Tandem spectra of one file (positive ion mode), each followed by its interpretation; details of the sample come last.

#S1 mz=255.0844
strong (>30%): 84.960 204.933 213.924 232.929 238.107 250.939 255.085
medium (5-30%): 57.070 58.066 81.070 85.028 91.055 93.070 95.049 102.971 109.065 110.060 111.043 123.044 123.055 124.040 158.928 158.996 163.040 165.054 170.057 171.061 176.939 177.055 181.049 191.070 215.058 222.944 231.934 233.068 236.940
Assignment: Low-mass fragments fit 124.040 C6H6NO2+, 93.070 C7H9+, 91.055 C7H7+, 85.028 C4H5O2+, 81.070 C6H9+, 58.066 C3H8N+, 57.070 C4H9+. RT = 0.8 min

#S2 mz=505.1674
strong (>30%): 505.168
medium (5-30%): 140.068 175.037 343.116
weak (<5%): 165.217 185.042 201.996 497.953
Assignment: Likely formula C23H30O11 ([M+Na]+, ion C23H30NaO11+). RT = 0.9 min.
Annotated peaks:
- 175.037 C8H8NaO3+
- 185.042 C6H10NaO5+
- 343.116 C17H20NaO6+
- 505.168 C23H30NaO11+ precursor
Candidates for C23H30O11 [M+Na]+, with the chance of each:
- COc1cc(C(CO)C(O)c2ccc(OC3OC(CO)C(O)C(O)C3O)c(OC)c2)ccc1O (0.15)
- not listed (0.85)

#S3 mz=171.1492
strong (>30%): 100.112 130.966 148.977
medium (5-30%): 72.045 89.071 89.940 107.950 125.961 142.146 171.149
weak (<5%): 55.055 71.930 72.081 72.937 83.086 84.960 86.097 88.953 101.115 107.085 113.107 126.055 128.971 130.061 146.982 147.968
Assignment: Tentative composition C9H19N2O+. Some main peaks are unassigned, so the spectrum may be mixed. RT = 0.1 min

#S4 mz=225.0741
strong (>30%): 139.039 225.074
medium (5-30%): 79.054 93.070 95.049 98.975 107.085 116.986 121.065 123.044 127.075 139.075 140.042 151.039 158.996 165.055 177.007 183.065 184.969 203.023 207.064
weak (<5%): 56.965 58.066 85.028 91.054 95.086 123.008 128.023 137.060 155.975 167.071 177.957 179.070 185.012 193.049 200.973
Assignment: Tentative composition C9H14NaO5+. This ion alone may not settle the call. RT = 0.8 min.
Annotated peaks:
- 79.054 C6H7+
- 93.070 C7H9+
- 95.049 C6H7O+
- 107.085 C8H11+
- 121.065 C8H9O+
- 123.044 C7H7O2+
- 127.075 C7H11O2+ loss of C2H3NaO3
- 139.039 C7H7O3+ loss of C2H7NaO2
- 139.075 C8H11O2+ loss of CH3NaO3
- 151.039 C8H7O3+ loss of CH7NaO2
- 165.055 C9H9O3+ loss of H5NaO2
- 167.071 C9H11O3+ loss of H3NaO2
- 183.065 C9H11O4+ loss of H3NaO
- 225.074 C9H14NaO5+ precursor

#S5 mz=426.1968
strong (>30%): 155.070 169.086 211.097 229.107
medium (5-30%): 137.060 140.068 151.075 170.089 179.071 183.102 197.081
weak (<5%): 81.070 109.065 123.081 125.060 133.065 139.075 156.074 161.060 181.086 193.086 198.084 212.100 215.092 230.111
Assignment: Likely formula C17H28O11 ([M+NH4]+, ion C17H32NO11+). RT = 1.0 min.
Annotated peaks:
- 109.065 C7H9O+
- 133.065 C9H9O+
- 137.060 C8H9O2+
- 151.075 C9H11O2+
- 155.070 C8H11O3+
- 169.086 C9H13O3+
- 179.071 C10H11O3+
- 183.102 C10H15O3+
- 197.081 C10H13O4+
- 211.097 C11H15O4+
- 215.092 C10H15O5+
- 229.107 C11H17O5+

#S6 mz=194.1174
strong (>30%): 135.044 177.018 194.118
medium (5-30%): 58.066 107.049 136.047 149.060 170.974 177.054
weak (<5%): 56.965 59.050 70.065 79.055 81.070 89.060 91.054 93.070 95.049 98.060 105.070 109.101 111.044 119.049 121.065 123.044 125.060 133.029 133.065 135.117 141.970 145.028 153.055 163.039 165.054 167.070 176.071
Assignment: Likely formula C11H15NO2 ([M+H]+, ion C11H16NO2+). RT = 0.8 min.
Annotated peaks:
- 58.066 C3H8N+
- 70.065 C4H8N+
- 79.055 C6H7+
- 81.070 C6H9+
- 91.054 C7H7+
- 105.070 C8H9+ loss of C3H7NO2
- 107.049 C7H7O+ loss of C4H9NO
- 111.044 C6H7O2+ loss of C5H9N
- 121.065 C8H9O+ loss of C3H7NO
- 123.044 C7H7O2+ loss of C4H9N
- 133.065 C9H9O+ loss of C2H7NO
- 135.044 C8H7O2+ loss of C3H9N
- 149.060 C9H9O2+ loss of C2H7N
- 194.118 C11H16NO2+ precursor

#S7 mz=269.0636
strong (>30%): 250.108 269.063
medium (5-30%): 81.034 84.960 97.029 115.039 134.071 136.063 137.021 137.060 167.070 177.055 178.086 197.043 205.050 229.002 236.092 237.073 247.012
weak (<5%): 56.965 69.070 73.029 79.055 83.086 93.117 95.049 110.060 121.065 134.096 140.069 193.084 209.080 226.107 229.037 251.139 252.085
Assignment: Tentative composition C10H14NaO7+. A better scan would help confirm this. RT = 0.6 min

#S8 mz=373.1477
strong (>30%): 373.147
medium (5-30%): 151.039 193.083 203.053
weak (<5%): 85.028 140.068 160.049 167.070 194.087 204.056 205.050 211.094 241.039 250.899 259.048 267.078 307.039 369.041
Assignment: Tentative composition C15H26NaO9+. RT = 0.7 min.
Annotated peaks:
- 85.028 C4H5O2+
- 151.039 C8H7O3+
- 167.070 C9H11O3+
- 193.083 C9H14NaO3+
- 203.053 C6H12NaO6+
- 211.094 C9H16NaO4+
- 373.147 C15H26NaO9+ precursor

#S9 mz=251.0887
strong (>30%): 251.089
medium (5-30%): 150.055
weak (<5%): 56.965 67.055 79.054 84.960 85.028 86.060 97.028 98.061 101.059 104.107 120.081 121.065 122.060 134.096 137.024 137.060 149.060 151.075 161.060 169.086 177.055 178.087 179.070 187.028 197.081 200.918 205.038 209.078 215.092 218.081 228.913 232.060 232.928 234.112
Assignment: Precursor loses C2H2O to 209.078. Low-mass fragments fit 137.060 C8H9O2+, 120.081 C8H10N+, 104.107 C5H14NO+, 86.060 C4H8NO+, 85.028 C4H5O2+, 79.054 C6H7+, 67.055 C5H7+. RT = 0.9 min

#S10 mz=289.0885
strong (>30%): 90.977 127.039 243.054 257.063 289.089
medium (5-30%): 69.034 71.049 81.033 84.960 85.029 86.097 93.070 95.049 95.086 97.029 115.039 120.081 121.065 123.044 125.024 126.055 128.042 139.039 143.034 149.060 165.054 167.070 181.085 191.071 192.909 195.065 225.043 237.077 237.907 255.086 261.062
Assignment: Precursor loses CH4O to 257.063. Low-mass fragments fit 127.039 C6H7O3+, 125.024 C6H5O3+, 123.044 C7H7O2+, 115.039 C5H7O3+, 97.029 C5H5O2+, 95.086 C7H11+, 93.070 C7H9+, 86.097 C5H12N+, 85.029 C4H5O2+, 71.049 C4H7O+, 69.034 C4H5O+. RT = 0.6 min

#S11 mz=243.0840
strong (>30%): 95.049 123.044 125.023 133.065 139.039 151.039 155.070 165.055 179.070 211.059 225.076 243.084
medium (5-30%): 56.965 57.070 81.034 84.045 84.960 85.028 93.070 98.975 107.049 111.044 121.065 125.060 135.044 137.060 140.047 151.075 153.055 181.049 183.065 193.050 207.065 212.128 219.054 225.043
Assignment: Precursor loses CH4O to 211.059. Low-mass fragments fit 93.070 C7H9+, 85.028 C4H5O2+, 84.045 C4H6NO+, 81.034 C5H5O+, 57.070 C4H9+. RT = 0.7 min

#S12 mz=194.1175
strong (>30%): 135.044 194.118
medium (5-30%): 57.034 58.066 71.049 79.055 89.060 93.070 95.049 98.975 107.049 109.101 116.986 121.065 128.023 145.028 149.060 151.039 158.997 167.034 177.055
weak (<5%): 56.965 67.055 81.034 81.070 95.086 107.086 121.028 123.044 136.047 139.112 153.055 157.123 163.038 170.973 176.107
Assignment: Likely formula C11H15NO2 ([M+H]+, ion C11H16NO2+). RT = 0.6 min.
Annotated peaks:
- 57.034 C3H5O+
- 58.066 C3H8N+
- 67.055 C5H7+
- 71.049 C4H7O+
- 79.055 C6H7+
- 81.034 C5H5O+
- 81.070 C6H9+
- 93.070 C7H9+
- 95.049 C6H7O+ loss of C5H9NO
- 95.086 C7H11+ loss of C4H5NO2
- 107.049 C7H7O+ loss of C4H9NO
- 107.086 C8H11+ loss of C3H5NO2
- 109.101 C8H13+ loss of C3H3NO2
- 121.028 C7H5O2+ loss of C4H11N
- 121.065 C8H9O+ loss of C3H7NO
- 123.044 C7H7O2+ loss of C4H9N
- 135.044 C8H7O2+ loss of C3H9N
- 139.112 C9H15O+ loss of C2HNO
- 149.060 C9H9O2+ loss of C2H7N
- 176.107 C11H14NO+ loss of H2O
- 194.118 C11H16NO2+ precursor

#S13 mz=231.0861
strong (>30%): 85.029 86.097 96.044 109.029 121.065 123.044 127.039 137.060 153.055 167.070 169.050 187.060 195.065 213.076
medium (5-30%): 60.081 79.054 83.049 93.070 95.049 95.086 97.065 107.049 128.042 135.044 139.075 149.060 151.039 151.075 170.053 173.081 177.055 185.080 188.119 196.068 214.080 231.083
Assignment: Precursor loses H2O to 213.076, 2 H2O to 195.065, CH2O2 + H2O to 167.070, C6H10O4 to 85.029. Low-mass fragments fit 109.029 C6H5O2+, 107.049 C7H7O+, 96.044 C5H6NO+, 95.086 C7H11+, 93.070 C7H9+, 85.029 C4H5O2+, 83.049 C5H7O+, 79.054 C6H7+, 60.081 C3H10N+. RT = 0.7 min

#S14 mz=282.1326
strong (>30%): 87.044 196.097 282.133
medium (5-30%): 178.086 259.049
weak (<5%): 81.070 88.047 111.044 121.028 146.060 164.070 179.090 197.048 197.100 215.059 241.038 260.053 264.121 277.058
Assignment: Tentatively Sanfetrinem, COC1CCCC2C1=C(C(=O)O)N1C(=O)C(C(C)O)C21 (C14H19NO5, [M+H]+). RT = 0.7 min.
Annotated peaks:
- 87.044 C4H7O2+
- 146.060 C9H8NO+
- 164.070 C9H10NO2+
- 178.086 C10H12NO2+
- 196.097 C10H14NO3+ loss of C4H6O2
- 282.133 C14H20NO5+ precursor
Candidates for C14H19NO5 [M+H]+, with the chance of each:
- Sanfetrinem, COC1CCCC2C1=C(C(=O)O)N1C(=O)C(C(C)O)C21 (0.52)
- COC1CCC2C(=C(C(=O)O)N3C(=O)C(C(C)O)C23)C1 (0.08)
- not listed (0.40)

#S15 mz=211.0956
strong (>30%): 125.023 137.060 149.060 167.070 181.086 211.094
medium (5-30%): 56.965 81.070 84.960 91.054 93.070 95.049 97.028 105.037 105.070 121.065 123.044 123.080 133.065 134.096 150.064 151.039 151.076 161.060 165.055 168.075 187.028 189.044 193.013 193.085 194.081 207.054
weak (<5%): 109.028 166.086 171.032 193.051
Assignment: Likely formula C11H14O4 ([M+H]+, ion C11H15O4+). RT = 0.8 min.
Annotated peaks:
- 81.070 C6H9+
- 91.054 C7H7+
- 93.070 C7H9+
- 95.049 C6H7O+
- 97.028 C5H5O2+
- 105.070 C8H9+
- 121.065 C8H9O+ loss of C3H6O3
- 123.044 C7H7O2+ loss of C4H8O2
- 123.080 C8H11O+ loss of C3H4O3
- 125.023 C6H5O3+ loss of C5H10O
- 133.065 C9H9O+ loss of C2H6O3
- 137.060 C8H9O2+ loss of C3H6O2
- 149.060 C9H9O2+ loss of C2H6O2
- 151.039 C8H7O3+ loss of C3H8O
- 151.076 C9H11O2+ loss of C2H4O2
- 161.060 C10H9O2+ loss of CH6O2
- 165.055 C9H9O3+ loss of C2H6O
- 167.070 C9H11O3+ loss of C2H4O
- 181.086 C10H13O3+ loss of CH2O
- 193.085 C11H13O3+ loss of H2O
- 211.094 C11H15O4+ precursor
Candidates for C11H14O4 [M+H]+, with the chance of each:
- Sinapyl alcohol, COc1cc(C=CCO)cc(OC)c1O (0.17)
- C=CC1C(OC)OC=C2C(=O)OCCC21 (0.07)
- C=CC1C(C)OC=C2C(=O)OCCC21O (0.03)
- not listed (0.73)

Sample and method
Source: Mus musculus
Instrument: Q Exactive
Preparation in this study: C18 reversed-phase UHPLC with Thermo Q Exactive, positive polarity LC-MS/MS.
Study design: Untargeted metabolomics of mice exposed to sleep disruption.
Treatment: sleep disruption (group not specified)
Strain: C57BL/6N
Method: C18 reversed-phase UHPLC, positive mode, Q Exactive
Dataset: ONR MouseStudy
